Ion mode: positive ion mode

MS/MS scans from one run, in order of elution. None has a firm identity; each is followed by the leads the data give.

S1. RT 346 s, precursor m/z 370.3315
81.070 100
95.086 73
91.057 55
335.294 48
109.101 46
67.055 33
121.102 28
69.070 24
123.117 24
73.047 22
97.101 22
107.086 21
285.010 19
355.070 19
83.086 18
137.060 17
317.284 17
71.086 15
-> Neutral losses: H2O + NH3 to 335.294. Peaks explained: 335.294 C22H39O2+, 121.102 C9H13+, 109.101 C8H13+, 95.086 C7H11+, 81.070 C6H9+, 67.055 C5H7+. Likely formula C22H43NO3 ([M+H]+, ion C22H44NO3+).

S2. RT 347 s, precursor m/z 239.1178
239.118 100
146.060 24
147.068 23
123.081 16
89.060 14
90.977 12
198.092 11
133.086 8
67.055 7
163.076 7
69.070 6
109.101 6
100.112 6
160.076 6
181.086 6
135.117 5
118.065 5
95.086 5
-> Ion formula probably C15H15N2O+.

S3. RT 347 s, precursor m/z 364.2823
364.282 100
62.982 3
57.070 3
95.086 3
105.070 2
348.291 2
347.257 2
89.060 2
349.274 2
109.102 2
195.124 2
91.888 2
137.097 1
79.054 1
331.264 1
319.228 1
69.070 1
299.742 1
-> Neutral losses: NH3 to 347.257. Ion formula C20H39NNaO3+; adduct and structure open. This ion alone may not settle the call.

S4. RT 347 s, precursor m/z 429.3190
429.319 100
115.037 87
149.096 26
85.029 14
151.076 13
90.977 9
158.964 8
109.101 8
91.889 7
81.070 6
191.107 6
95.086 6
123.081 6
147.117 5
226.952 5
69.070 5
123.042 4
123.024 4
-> Fragment formulas: 151.076 C9H11O2+, 149.096 C10H13O+, 115.037 C3H8NaO3+, 85.029 C4H5O2+. Ion formula probably C22H46NaO6+.

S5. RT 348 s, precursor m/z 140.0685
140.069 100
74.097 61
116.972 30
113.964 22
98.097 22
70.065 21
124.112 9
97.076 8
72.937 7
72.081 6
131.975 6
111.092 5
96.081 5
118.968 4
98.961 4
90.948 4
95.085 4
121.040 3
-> By mass alone: 72.081 C4H10N+, 70.065 C4H8N+. Commonly read as 70.065 (proline immonium), though other structures fit. No confident formula. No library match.

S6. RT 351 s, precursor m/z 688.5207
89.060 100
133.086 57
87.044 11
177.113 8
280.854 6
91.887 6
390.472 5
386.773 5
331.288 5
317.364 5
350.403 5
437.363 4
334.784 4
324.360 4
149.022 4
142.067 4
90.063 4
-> Peaks explained: 133.086 C6H13O3+, 89.060 C4H9O2+, 87.044 C4H7O2+. Likely formula C34H70O12 ([M+NH4]+, ion C34H74NO12+). Class: Organooxygen compounds.
Candidates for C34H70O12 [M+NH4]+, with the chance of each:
CCCCCCCCCCCCOCCOCCOCCOCCOCCOCCOCCOCCOCCOCCOCCO 36%
CCCCCCCCCCC(C)OCCOCCOCCOCCOCCOCCOCCOCCOCCOCCOCCO (in silico) 4%
something else 60%

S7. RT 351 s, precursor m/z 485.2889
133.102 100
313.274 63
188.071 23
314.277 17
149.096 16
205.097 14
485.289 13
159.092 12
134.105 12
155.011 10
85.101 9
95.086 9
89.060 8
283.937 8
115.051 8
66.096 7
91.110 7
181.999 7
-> A weak lead: LPG 16:0, C22H45O9P, [M+H]+. This scan alone may not settle the call.

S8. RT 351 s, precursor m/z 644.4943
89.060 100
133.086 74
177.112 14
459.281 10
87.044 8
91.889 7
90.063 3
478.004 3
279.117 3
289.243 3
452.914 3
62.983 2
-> Main product ions: 459.281 C20H43O11+, 177.112 C8H17O4+, 133.086 C6H13O3+, 89.060 C4H9O2+. Likely formula C32H66O11 ([M+NH4]+, ion C32H70NO11+). Class: Organooxygen compounds.
Candidates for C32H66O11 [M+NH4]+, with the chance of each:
CCCCCCCCCCCCOCCOCCOCCOCCOCCOCCOCCOCCOCCOCCO 37%
CC(C)CC(C)CC(CC(C)C)OCCOCCOCCOCCOCCOCCOCCOCCOCCOCCO 6%
CCCCCCCCCCC(C)OCCOCCOCCOCCOCCOCCOCCOCCOCCOCCO (in silico) 4%
something else 53%

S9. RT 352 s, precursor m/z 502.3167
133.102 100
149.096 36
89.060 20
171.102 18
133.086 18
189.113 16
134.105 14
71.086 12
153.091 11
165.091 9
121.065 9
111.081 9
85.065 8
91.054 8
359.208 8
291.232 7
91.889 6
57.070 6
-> Fragment formulas: 189.113 C9H17O4+, 171.102 C9H15O3+, 149.096 C10H13O+, 133.102 C10H13+. Tentatively CCCc1ccc(C2OC(C(O)CO)C3OC(c4ccc(CCC)cc4)OC(CCC)C3O2)cc1 (C29H40O6, [M+NH4]+).
Candidates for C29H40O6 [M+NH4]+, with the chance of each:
CCCc1ccc(C2OC(C(O)CO)C3OC(c4ccc(CCC)cc4)OC(CCC)C3O2)cc1 55%
something else 45%

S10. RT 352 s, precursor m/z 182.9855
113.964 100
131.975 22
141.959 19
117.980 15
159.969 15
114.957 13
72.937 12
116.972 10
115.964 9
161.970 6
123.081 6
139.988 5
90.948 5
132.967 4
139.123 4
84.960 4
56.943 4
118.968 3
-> Reads as inorganic or metal-containing ion.

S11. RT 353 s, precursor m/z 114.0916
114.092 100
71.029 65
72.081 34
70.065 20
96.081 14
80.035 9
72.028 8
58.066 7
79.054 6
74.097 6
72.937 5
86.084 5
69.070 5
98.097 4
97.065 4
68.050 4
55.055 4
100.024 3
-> Neutral losses: H2O to 96.081, C2H2O to 72.081. Fragment formulas: 96.081 C6H10N+, 72.081 C4H10N+, 70.065 C4H8N+. Likely formula C6H11NO ([M+H]+, ion C6H12NO+).

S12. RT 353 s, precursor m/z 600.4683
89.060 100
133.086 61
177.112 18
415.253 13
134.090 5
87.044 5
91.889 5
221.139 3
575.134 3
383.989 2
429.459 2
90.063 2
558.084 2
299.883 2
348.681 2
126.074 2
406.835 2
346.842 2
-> [M+NH4]+ of C30H62O10; probably Polidocanol, CCCCCCCCCCCCOCCOCCOCCOCCOCCOCCOCCOCCOCCO or a near isomer. Class: Organooxygen compounds.
Candidates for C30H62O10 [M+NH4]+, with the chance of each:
Polidocanol, CCCCCCCCCCCCOCCOCCOCCOCCOCCOCCOCCOCCOCCO 84%
something else 16%

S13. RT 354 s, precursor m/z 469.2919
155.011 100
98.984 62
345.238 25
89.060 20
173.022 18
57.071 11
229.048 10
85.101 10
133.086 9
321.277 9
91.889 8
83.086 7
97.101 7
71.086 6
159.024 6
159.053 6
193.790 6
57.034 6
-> Peaks explained: 229.048 C6H14O7P+, 173.022 C3H10O6P+, 155.011 C3H8O5P+, 98.984 H4O4P+, 89.060 C4H9O2+, 57.071 C4H9+. A weak lead: LPG O-16:1, C22H45O8P, [M+H]+.

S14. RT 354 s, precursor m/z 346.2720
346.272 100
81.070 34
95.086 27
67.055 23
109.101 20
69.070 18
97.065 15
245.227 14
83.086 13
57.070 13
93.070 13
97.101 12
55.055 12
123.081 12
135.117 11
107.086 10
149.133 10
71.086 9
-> A weak lead: NAE 18:2, C20H37NO2, [M+Na]+. This ion alone may not settle the call.

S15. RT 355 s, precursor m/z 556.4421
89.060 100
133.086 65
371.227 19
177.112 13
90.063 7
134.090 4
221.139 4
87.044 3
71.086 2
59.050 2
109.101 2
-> Fragments: 133.086 C6H13O3+, 89.060 C4H9O2+. [M+NH4]+ of C28H58O9; probably Octaethylene glycol monododecyl ether, CCCCCCCCCCCCOCCOCCOCCOCCOCCOCCOCCOCCO or a near isomer. Class: Organooxygen compounds.
Candidates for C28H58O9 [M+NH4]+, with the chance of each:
Octaethylene glycol monododecyl ether, CCCCCCCCCCCCOCCOCCOCCOCCOCCOCCOCCOCCO 73%
something else 27%

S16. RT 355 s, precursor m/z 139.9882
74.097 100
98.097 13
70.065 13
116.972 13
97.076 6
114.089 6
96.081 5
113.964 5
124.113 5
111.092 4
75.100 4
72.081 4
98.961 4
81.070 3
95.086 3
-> Reads as inorganic or metal-containing ion. This scan alone may not settle the call.

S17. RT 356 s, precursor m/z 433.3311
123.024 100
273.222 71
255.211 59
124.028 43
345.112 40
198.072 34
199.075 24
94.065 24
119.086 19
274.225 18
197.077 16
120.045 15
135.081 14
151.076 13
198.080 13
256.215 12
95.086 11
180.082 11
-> Ion formula probably C27H45O4+.

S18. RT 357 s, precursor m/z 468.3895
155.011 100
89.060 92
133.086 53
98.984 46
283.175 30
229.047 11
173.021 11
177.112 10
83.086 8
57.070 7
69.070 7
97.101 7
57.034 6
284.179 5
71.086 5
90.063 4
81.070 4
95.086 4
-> Fragment formulas: 283.175 C12H27O7+, 83.086 C6H11+, 69.070 C5H9+, 57.070 C4H9+. Likely formula C24H50O7 ([M+NH4]+, ion C24H54NO7+). Class: Organooxygen compounds.
Candidates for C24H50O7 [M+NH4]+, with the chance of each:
Hexaethylene glycol monododecyl ether, CCCCCCCCCCCCOCCOCCOCCOCCOCCOCCO 16%
CCCCCCCC(CCCC)OCCOCCOCCOCCOCCOCCO 6%
CCCCCCCCCCC(C)OCCOCCOCCOCCOCCOCCO (in silico) 5%
something else 73%

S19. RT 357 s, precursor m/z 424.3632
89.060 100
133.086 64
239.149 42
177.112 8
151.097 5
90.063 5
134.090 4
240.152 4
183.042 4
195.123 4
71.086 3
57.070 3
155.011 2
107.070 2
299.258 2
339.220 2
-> Peaks explained: 239.149 C10H23O6+, 151.097 C6H15O4+. [M+NH4]+ of C22H46O6; probably Laureth-5, CCCCCCCCCCCCOCCOCCOCCOCCOCCO or a near isomer. Class: Organooxygen compounds.
Candidates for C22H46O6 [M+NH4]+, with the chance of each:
Laureth-5, CCCCCCCCCCCCOCCOCCOCCOCCOCCO 49%
CCCCCCCCCCC(C)OCCOCCOCCOCCOCCO 17%
CCCCCCCCCC(CC)OCCOCCOCCOCCOCCO 9%
CCCCCCCC(CCCC)OCCOCCOCCOCCOCCO 4%
something else 21%

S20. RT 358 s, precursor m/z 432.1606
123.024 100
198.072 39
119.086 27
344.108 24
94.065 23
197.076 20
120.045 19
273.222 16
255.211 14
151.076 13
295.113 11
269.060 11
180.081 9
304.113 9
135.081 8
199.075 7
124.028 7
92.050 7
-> Fragment formulas: 198.072 C13H9FN+, 123.024 C7H4FO+. Ion formula probably C26H23FNO4+.
Candidates, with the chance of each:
CC(C)C(=O)C1(C(=O)Nc2ccccc2)OC1(C(=O)c1ccc(F)cc1)c1ccccc1 as [M+H]+ 27%
CC(C)C1(O)OC(O)(c2ccc(F)cc2)C2(c3ccccc3)OC12C(=O)Nc1ccccc1 as [M+H-H2O]+ 4%
something else 69%

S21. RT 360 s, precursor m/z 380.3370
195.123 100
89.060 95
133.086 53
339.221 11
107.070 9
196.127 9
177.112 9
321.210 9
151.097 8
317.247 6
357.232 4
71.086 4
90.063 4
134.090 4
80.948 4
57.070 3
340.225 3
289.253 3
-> Assigned ions: 195.123 C8H19O5+, 151.097 C6H15O4+, 107.070 C4H11O3+. Tentatively 3,6,9,12-Tetraoxatetracosan-1-ol, CCCCCCCCCCCCOCCOCCOCCOCCO or a related isomer (C20H42O5, [M+NH4]+). Class: Organooxygen compounds.
Candidates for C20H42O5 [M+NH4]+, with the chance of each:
3,6,9,12-Tetraoxatetracosan-1-ol, CCCCCCCCCCCCOCCOCCOCCOCCO 68%
2-[2-[2-(2-dodecan-2-yloxyethoxy)ethoxy]ethoxy]ethanol, CCCCCCCCCCC(C)OCCOCCOCCOCCO 9%
2-[2-[2-(2-dodecan-3-yloxyethoxy)ethoxy]ethoxy]ethanol, CCCCCCCCCC(CC)OCCOCCOCCOCCO 6%
something else 17%

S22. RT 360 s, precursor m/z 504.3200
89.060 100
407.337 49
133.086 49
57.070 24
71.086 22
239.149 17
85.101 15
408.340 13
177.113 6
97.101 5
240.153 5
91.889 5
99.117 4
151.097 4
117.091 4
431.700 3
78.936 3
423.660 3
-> Peaks explained: 407.337 C22H47O6+, 239.149 C10H23O6+, 133.086 C6H13O3+, 89.060 C4H9O2+, 71.086 C5H11+, 57.070 C4H9+. [M+NH4]+ of C22H46O9S; probably C12-alkyl-5-ethoxy-sulfate, CCCCCCCCCCCCOCCOCCOCCOCCOCCOS(=O)(=O)O or a near isomer. Class: Organic sulfuric acids and derivatives.
Candidates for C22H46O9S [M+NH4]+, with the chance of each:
C12-alkyl-5-ethoxy-sulfate, CCCCCCCCCCCCOCCOCCOCCOCCOCCOS(=O)(=O)O 71%
something else 29%

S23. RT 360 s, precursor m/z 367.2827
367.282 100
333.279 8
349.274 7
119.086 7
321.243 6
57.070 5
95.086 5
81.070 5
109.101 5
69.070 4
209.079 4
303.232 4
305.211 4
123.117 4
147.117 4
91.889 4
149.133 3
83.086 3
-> By mass alone: 147.117 C11H15+, 123.117 C9H15+, 119.086 C9H11+, 109.101 C8H13+, 95.086 C7H11+, 81.070 C6H9+, 69.070 C5H9+, 57.070 C4H9+. No confident formula. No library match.

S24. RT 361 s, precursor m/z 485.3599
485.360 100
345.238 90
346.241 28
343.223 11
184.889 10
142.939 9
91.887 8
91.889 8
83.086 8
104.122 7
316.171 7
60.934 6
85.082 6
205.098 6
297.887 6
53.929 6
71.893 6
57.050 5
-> Ion formula C29H50NaO4+; adduct and structure open. This ion alone may not settle the call.

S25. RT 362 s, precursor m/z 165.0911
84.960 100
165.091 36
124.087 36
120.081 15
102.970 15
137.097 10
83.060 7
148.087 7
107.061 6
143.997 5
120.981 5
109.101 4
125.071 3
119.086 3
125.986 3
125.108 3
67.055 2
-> By mass alone: 148.087 C8H10N3+, 137.097 C9H13O+, 124.087 C6H10N3+, 120.081 C8H10N+, 107.061 C6H7N2+. Commonly read as 120.081 (phenylalanine immonium), though other structures fit. No confident formula. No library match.
